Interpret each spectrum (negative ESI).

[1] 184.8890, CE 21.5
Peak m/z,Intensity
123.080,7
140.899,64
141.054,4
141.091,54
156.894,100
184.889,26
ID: Mass differences fit CO to 156.894, CO2 to 140.899. The spectrum may be mixed. Retention 2166 s.

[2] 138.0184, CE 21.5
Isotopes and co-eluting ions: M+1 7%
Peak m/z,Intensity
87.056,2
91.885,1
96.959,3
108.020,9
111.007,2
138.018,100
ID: Reads as inorganic or metal-containing ion. This scan alone may not settle the call. Retention 2165 s.

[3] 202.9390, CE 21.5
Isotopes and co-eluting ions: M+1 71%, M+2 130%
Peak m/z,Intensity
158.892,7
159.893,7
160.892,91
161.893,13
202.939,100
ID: Reads as inorganic or metal-containing ion. Retention 2166 s.

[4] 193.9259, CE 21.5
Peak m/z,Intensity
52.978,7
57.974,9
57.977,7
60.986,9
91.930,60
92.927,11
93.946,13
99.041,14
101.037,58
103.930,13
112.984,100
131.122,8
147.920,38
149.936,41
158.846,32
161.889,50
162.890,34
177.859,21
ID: Reads as inorganic or metal-containing ion. The spectrum may be mixed. Retention 2170 s.

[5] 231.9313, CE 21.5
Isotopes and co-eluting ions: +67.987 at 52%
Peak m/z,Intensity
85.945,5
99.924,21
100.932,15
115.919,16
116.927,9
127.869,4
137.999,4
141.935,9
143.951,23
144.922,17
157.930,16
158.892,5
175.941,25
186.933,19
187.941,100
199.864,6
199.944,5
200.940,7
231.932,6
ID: Reads as inorganic or metal-containing ion. Retention 2169 s.

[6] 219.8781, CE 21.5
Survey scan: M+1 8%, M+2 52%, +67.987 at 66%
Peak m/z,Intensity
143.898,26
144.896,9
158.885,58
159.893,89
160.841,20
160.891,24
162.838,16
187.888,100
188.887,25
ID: Reads as inorganic or metal-containing ion. Retention 2167 s.

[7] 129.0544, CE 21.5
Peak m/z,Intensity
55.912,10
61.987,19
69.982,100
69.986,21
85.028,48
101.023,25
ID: Mass differences fit C3H9N to 69.982. The spectrum may be mixed. Retention 2171 s.

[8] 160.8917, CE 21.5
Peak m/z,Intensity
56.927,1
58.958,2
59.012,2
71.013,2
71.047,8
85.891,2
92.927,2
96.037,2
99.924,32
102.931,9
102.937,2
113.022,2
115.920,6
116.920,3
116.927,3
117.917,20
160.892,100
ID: Reads as inorganic or metal-containing ion. The spectrum may be mixed. Retention 2168 s.

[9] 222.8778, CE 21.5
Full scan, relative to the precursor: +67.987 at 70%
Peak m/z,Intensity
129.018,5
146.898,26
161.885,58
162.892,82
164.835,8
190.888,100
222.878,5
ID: Reads as inorganic or metal-containing ion. Retention 2166 s.

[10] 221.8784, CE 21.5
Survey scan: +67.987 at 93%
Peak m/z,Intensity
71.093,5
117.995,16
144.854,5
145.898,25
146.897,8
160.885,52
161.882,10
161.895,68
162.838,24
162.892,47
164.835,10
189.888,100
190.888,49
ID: Reads as inorganic or metal-containing ion. Retention 2168 s.

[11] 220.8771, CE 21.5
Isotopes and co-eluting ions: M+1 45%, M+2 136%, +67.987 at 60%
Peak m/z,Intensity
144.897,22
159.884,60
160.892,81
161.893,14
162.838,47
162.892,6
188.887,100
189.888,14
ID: Reads as inorganic or metal-containing ion. Retention 2167 s.

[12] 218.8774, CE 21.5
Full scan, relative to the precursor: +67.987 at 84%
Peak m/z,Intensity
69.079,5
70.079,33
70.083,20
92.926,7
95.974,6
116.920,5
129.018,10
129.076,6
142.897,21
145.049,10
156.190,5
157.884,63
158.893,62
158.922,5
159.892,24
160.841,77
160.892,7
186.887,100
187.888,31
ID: Reads as inorganic or metal-containing ion. Retention 2171 s.

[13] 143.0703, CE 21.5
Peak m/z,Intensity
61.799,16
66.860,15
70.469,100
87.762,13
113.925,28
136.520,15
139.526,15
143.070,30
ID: Reads as inorganic or metal-containing ion. This scan alone may not settle the call. The spectrum may be mixed. Retention 2166 s.

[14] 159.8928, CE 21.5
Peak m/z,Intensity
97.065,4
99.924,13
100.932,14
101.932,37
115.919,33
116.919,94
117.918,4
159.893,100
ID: Reads as inorganic or metal-containing ion. The spectrum may be mixed. Retention 2168 s.

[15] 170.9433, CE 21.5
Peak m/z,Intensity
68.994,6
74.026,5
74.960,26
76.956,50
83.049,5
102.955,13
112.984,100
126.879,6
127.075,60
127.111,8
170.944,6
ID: Reads as inorganic or metal-containing ion. The spectrum may be mixed. Retention 2170 s.

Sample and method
Organism or sample type: Solanum lycopersicum
Mass spectrometer: Thermo Q Exactive Plus Orbitrap
Material: roots
Method: C30 reversed phase, negative mode
Strain: Moneymaker
Treatment: hypoxia (48 h waterlogging)
Extract: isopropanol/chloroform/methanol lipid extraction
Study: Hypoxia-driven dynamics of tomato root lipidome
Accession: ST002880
